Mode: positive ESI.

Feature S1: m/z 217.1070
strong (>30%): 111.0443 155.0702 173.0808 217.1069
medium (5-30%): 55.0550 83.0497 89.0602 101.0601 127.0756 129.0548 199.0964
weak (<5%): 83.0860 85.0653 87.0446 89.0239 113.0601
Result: Tentatively Lactone G (AA-DEG), O=C1CCCCC(=O)OCCOCCO1 (C10H16O5, [M+H]+). tR 2.8 min.
Chance of each structure for C10H16O5 [M+H]+: Lactone G (AA-DEG), O=C1CCCCC(=O)OCCOCCO1, p=0.62 | not listed, p=0.38
Peak assignments: 217.1069: C10H17O5+ (precursor) | 199.0964: C10H15O4+ loss of H2O | 173.0808: C8H13O4+ loss of C2H4O | 155.0702: C8H11O3+ loss of C2H6O2 | 129.0548: C6H9O3+ loss of C4H8O2 | 127.0756: C7H11O2+ loss of C3H6O3 | 111.0443: C6H7O2+ loss of C4H10O3 | 101.0601: C5H9O2+ loss of C5H8O3 | 89.0602: C4H9O2+ loss of C6H8O3 | 89.0239: C3H5O3+ loss of C7H12O2 | 87.0446: C4H7O2+ loss of C6H10O3 | 85.0653: C5H9O+ loss of C5H8O4 | 83.0860: C6H11+ loss of C4H6O5 | 83.0497: C5H7O+ loss of C5H10O4 | 55.0550: C4H7+ loss of C6H10O5

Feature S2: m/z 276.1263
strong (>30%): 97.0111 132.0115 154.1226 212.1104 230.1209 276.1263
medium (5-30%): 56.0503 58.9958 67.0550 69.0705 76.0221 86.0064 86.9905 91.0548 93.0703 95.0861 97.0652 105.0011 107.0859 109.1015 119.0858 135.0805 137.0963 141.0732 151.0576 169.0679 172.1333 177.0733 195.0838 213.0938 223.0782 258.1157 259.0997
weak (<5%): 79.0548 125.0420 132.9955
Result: Tentatively 2-(7-carboxyheptyl)-1,3-thiazolidine-4-carboxylic acid, O=C(O)CCCCCCCC1NC(C(=O)O)CS1 (C12H21NO4S, [M+H]+). tR 2.8 min.
Chance of each structure for C12H21NO4S [M+H]+: 2-(7-carboxyheptyl)-1,3-thiazolidine-4-carboxylic acid, O=C(O)CCCCCCCC1NC(C(=O)O)CS1, p=0.68 | not listed, p=0.32
Peak assignments: 276.1263: C12H22NO4S+ (precursor) | 259.0997: C12H19O4S+ loss of NH3 | 258.1157: C12H20NO3S+ loss of H2O | 230.1209: C11H20NO2S+ loss of CH2O2 | 212.1104: C11H18NOS+ loss of CH2O2 + H2O | 195.0838: C11H15OS+ loss of CH7NO3 | 177.0733: C11H13S+ loss of CH9NO4 | 172.1333: C9H18NO2+ loss of C3H4O2S | 169.0679: C9H13OS+ loss of C3H9NO3 | 154.1226: C9H16NO+ loss of C3H6O3S | 151.0576: C9H11S+ loss of C3H11NO4 | 141.0732: C8H13S+ loss of C4H9NO4 | 137.0963: C9H13O+ loss of C3H9NO3S | 135.0805: C9H11O+ loss of C3H11NO3S | 132.9955: C4H5O3S+ loss of C8H17NO | 132.0115: C4H6NO2S+ loss of C8H16O2 | 125.0420: C7H9S+ loss of C5H13NO4 | 119.0858: C9H11+ loss of C3H11NO4S | 109.1015: C8H13+ loss of C4H9NO4S | 107.0859: C8H11+ loss of C4H11NO4S | 105.0011: C3H5O2S+ loss of C9H17NO2 | 97.0652: C6H9O+ loss of C6H13NO3S | 97.0111: C5H5S+ loss of C7H17NO4 | 95.0861: C7H11+ loss of C5H11NO4S | 93.0703: C7H9+ loss of C5H13NO4S | 91.0548: C7H7+ loss of C5H15NO4S | 86.9905: C3H3OS+ loss of C9H19NO3 | 86.0064: C3H4NS+ loss of C9H18O4 | 79.0548: C6H7+ loss of C6H15NO4S | 76.0221: C2H6NS+ | 69.0705: C5H9+ | 67.0550: C5H7+ | 58.9958: C2H3S+ | 56.0503: C3H6N+

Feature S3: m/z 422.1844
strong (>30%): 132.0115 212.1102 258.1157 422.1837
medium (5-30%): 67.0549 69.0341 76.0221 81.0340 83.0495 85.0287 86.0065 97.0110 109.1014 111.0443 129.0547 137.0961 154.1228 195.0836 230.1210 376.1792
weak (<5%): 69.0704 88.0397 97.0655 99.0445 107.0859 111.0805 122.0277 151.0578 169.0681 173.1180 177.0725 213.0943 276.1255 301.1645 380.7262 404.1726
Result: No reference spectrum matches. No confident formula. By mass alone: 154.1228 C9H16NO+, 137.0961 C9H13O+, 129.0547 C6H9O3+, 111.0443 C6H7O2+, 109.1014 C8H13+, 97.0655 C6H9O+, 88.0397 C3H6NO2+, 85.0287 C4H5O2+, 83.0495 C5H7O+, 81.0340 C5H5O+, 69.0704 C5H9+, 69.0341 C4H5O+, 67.0549 C5H7+. tR 2.7 min.

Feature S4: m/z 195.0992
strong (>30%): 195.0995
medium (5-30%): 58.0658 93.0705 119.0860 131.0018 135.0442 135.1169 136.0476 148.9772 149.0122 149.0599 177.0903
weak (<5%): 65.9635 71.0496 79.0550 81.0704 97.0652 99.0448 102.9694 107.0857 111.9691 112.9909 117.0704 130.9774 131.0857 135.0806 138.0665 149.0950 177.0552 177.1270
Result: Tentative composition C9H16NaO3+. This spectrum alone may not be enough to confirm it. tR 3.2 min.

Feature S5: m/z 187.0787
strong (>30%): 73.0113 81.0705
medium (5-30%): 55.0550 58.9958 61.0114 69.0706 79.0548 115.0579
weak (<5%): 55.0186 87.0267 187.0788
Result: Tentative composition C9H15O2S+. tR 2.9 min.
Peak assignments: 187.0788: C9H15O2S+ (precursor) | 115.0579: C6H11S+ loss of C3H4O2 | 87.0267: C4H7S+ loss of C5H8O2 | 81.0705: C6H9+ loss of C3H6O2S | 79.0548: C6H7+ loss of C3H8O2S | 73.0113: C3H5S+ loss of C6H10O2 | 69.0706: C5H9+ loss of C4H6O2S | 61.0114: C2H5S+ loss of C7H10O2 | 58.9958: C2H3S+ loss of C7H12O2 | 55.0550: C4H7+ loss of C5H8O2S | 55.0186: C3H3O+ loss of C6H12OS

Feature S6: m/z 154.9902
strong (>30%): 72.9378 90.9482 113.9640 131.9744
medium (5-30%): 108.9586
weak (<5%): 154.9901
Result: Reads as inorganic or metal-containing ion. tR 3.1 min.

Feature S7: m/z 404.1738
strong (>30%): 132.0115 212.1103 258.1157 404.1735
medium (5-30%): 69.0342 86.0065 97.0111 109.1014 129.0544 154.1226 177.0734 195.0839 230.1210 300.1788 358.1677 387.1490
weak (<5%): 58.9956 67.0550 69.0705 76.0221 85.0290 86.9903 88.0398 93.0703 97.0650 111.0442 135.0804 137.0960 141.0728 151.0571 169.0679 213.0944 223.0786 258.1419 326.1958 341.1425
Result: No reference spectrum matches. Formula candidates: C18H30NO7S+ 0.89. Assuming C18H30NO7S+: assigned ions: 387.1490 C18H27O7S+, 341.1425 C17H25O5S+, 258.1157 C12H20NO3S+, 230.1210 C11H20NO2S+, 213.0944 C11H17O2S+, 212.1103 C11H18NOS+, 195.0839 C11H15OS+, 177.0734 C11H13S+, 169.0679 C9H13OS+, 154.1226 C9H16NO+, 151.0571 C9H11S+, 141.0728 C8H13S+, 137.0960 C9H13O+, 135.0804 C9H11O+, 132.0115 C4H6NO2S+, 129.0544 C6H9O3+, 111.0442 C6H7O2+, 109.1014 C8H13+, 97.0650 C6H9O+, 97.0111 C5H5S+, 93.0703 C7H9+, 88.0398 C3H6NO2+, 86.9903 C3H3OS+, 86.0065 C3H4NS+, 85.0290 C4H5O2+, 76.0221 C2H6NS+, 69.0705 C5H9+, 69.0342 C4H5O+, 67.0550 C5H7+, 58.9956 C2H3S+. Precursor loses NH3 to 387.1490, C6H10O4 to 258.1157. tR 3.1 min.

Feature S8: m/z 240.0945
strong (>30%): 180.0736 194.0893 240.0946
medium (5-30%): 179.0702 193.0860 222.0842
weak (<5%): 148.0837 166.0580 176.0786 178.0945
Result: The ion is C12H15O5+. The selected precursor is its M+1 isotope peak. tR 3.1 min.

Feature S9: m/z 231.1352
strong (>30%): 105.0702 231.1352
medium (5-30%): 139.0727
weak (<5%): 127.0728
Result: Tentatively 2-N-[(2-methylphenyl)methyl]-1,3,5-triazine-2,4,6-triamine, Cc1ccccc1CNc1nc(N)nc(N)n1 (C11H14N6, [M+H]+). Class: Benzene and substituted derivatives. tR 2.7 min.
Chance of each structure for C11H14N6 [M+H]+: 2-N-[(2-methylphenyl)methyl]-1,3,5-triazine-2,4,6-triamine, Cc1ccccc1CNc1nc(N)nc(N)n1, p=0.51 | 2-N-[(4-methylphenyl)methyl]-1,3,5-triazine-2,4,6-triamine, Cc1ccc(CNc2nc(N)nc(N)n2)cc1, p=0.04 | not listed, p=0.45

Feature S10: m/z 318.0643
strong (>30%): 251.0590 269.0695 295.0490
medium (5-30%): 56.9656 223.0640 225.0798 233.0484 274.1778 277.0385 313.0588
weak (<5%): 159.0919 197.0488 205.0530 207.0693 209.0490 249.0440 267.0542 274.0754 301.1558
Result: Reads as metal adduct ion. tR 3.1 min.

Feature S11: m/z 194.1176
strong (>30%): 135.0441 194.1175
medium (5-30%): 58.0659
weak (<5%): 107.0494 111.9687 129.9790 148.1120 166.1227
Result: Tentatively (4-carboxyphenyl)methyl-trimethylazanium, C[N+](C)(C)Cc1ccc(C(=O)O)cc1 (C11H16NO2, [M]+). tR 2.9 min.
Chance of each structure for C11H16NO2 [M]+: (4-carboxyphenyl)methyl-trimethylazanium, C[N+](C)(C)Cc1ccc(C(=O)O)cc1, p=0.58 | (3-carboxyphenyl)methyl-trimethylazanium, C[N+](C)(C)Cc1cccc(C(=O)O)c1, p=0.06 | not listed, p=0.36
Peak assignments: 194.1175: C11H16NO2+ (precursor) | 135.0441: C8H7O2+ loss of C3H9N | 107.0494: C7H7O+ loss of C4H9NO | 58.0659: C3H8N+ loss of C8H8O2

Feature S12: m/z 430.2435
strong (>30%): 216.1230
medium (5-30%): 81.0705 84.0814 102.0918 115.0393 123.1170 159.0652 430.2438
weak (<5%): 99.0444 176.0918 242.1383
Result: Likely COC(=O)CCC(=O)OCCN1C(C)(C)CC(OC(=O)CCC(=O)OC)CC1(C)C (C21H35NO8, [M+H]+). tR 3.1 min.
Chance of each structure for C21H35NO8 [M+H]+: COC(=O)CCC(=O)OCCN1C(C)(C)CC(OC(=O)CCC(=O)OC)CC1(C)C, p=0.78 | not listed, p=0.22
Peak assignments: 430.2438: C21H36NO8+ (precursor) | 216.1230: C10H18NO4+ | 176.0918: C7H14NO4+ | 159.0652: C7H11O4+ | 123.1170: C9H15+ | 115.0393: C5H7O3+ | 102.0918: C5H12NO+ | 99.0444: C5H7O2+ | 84.0814: C5H10N+ tetrahydropyridinium (piperidine type) | 81.0705: C6H9+

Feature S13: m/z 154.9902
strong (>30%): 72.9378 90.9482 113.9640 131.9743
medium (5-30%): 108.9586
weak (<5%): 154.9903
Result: Reads as inorganic or metal-containing ion. tR 2.7 min.

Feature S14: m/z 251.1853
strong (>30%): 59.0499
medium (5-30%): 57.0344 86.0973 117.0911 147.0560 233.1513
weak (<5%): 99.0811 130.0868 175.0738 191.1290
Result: Tentatively Tetrapropylene glycol, CC(O)COC(C)COC(C)COC(C)CO (C12H26O5, [M+H]+). tR 3.0 min.
Chance of each structure for C12H26O5 [M+H]+: Tetrapropylene glycol, CC(O)COC(C)COC(C)COC(C)CO, p=0.51 | CC(O)COCC(C)OC(C)COCC(C)O, p=0.07 | 1-[2-[2-(2-hydroxypropoxy)propoxy]propoxy]propan-2-ol, CC(O)COCC(C)OCC(C)OCC(C)O, p=0.06 | 3-[3-[3-(3-hydroxypropoxy)propoxy]propoxy]propan-1-ol, OCCCOCCCOCCCOCCCO, p=0.04 | not listed, p=0.32
Peak assignments: 117.0911: C6H13O2+ loss of C6H14O3 | 59.0499: C3H7O+ loss of C9H20O4 | 57.0344: C3H5O+ loss of C9H22O4

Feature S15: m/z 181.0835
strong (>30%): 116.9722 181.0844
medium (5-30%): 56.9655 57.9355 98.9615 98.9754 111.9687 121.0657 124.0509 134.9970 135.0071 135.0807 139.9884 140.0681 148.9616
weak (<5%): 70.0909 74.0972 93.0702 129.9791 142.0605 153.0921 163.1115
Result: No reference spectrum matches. No confident formula. By mass alone: 124.0509 C5H6N3O+. tR 2.6 min.

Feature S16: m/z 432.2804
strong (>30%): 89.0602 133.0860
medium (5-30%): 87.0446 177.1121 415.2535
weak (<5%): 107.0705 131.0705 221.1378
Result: Likely Nonaethylene glycol, OCCOCCOCCOCCOCCOCCOCCOCCOCCO (C18H38O10, [M+NH4]+). tR 2.6 min.
Chance of each structure for C18H38O10 [M+NH4]+: Nonaethylene glycol, OCCOCCOCCOCCOCCOCCOCCOCCOCCO, p=0.88 | not listed, p=0.12
Peak assignments: 415.2535: C18H39O10+ loss of NH3 | 177.1121: C8H17O4+ | 133.0860: C6H13O3+ | 89.0602: C4H9O2+ | 87.0446: C4H7O2+

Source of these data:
Sample origin: Homo sapiens
Mass spectrometer: Q Exactive
Sample: material: blood plasma; clinical group: healthy; extract: methanol-water (4:1); method: C18 reverse phase, positive mode, Q Exactive
Dataset: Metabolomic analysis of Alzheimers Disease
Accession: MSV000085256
